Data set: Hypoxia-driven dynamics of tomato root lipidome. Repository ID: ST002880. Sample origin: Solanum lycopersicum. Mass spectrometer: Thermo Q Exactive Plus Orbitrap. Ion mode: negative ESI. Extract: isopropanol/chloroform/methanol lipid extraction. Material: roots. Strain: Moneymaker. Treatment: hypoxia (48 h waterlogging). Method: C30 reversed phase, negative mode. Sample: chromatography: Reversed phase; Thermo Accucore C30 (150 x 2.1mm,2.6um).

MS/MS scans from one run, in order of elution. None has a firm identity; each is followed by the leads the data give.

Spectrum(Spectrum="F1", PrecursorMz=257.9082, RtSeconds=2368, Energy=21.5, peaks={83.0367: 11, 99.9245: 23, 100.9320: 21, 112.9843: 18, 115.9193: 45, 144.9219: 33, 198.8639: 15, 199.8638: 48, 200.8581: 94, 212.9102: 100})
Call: Likely inorganic or metal-containing ion.

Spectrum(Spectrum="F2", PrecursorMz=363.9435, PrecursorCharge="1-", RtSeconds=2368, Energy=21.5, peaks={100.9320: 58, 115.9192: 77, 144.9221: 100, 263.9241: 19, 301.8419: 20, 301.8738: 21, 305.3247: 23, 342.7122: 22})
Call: Likely inorganic or metal-containing ion. A better scan would help confirm this.

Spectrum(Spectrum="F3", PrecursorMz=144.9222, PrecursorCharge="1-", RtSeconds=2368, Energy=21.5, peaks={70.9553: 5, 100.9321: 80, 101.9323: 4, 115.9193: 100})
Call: Likely inorganic or metal-containing ion.

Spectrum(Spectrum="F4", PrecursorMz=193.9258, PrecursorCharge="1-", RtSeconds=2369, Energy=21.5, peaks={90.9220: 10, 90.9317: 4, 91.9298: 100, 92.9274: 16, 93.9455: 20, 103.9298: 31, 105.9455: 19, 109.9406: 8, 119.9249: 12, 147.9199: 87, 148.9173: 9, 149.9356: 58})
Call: Likely inorganic or metal-containing ion.

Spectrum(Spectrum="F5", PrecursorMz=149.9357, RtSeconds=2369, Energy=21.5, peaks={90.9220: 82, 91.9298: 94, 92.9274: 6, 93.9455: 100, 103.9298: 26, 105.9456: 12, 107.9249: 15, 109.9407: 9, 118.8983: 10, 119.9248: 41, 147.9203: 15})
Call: Likely inorganic or metal-containing ion.

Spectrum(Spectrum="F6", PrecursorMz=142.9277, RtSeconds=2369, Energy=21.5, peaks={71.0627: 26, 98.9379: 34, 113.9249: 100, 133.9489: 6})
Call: Likely inorganic or metal-containing ion.

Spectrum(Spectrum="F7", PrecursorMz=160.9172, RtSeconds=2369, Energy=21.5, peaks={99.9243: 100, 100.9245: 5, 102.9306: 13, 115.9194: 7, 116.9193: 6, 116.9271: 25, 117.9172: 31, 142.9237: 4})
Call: Likely inorganic or metal-containing ion. The spectrum may be mixed.

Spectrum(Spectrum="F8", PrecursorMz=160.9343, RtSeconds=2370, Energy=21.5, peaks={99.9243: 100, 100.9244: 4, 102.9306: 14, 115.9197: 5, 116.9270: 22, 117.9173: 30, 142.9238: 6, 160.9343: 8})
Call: Likely inorganic or metal-containing ion. The spectrum may be mixed.

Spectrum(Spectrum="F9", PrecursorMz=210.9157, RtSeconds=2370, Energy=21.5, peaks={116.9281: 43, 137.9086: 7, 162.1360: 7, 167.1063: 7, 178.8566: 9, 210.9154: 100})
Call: Likely inorganic or metal-containing ion.

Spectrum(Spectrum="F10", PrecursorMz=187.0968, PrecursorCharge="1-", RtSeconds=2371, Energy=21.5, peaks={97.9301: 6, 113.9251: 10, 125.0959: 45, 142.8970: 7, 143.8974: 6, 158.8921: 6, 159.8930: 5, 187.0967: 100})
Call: Likely inorganic or metal-containing ion. A better scan would help confirm this.

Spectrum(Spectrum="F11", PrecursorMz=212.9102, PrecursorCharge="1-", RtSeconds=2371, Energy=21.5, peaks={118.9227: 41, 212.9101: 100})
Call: Likely inorganic or metal-containing ion.

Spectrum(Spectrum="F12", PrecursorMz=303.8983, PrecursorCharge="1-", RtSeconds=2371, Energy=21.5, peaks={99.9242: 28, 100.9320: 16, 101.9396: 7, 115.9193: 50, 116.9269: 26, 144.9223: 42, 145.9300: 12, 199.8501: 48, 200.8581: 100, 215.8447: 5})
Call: Likely inorganic or metal-containing ion.

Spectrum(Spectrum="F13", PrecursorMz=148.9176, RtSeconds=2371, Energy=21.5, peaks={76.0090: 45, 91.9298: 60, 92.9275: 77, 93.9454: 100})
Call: Likely inorganic or metal-containing ion.

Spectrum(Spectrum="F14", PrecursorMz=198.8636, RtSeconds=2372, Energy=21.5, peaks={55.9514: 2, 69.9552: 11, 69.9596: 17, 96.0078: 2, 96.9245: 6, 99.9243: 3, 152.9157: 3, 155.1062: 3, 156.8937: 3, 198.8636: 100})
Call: Likely inorganic or metal-containing ion.

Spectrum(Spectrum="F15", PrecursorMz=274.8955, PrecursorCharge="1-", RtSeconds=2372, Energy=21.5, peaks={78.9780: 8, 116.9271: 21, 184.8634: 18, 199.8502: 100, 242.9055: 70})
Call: Likely inorganic or metal-containing ion.
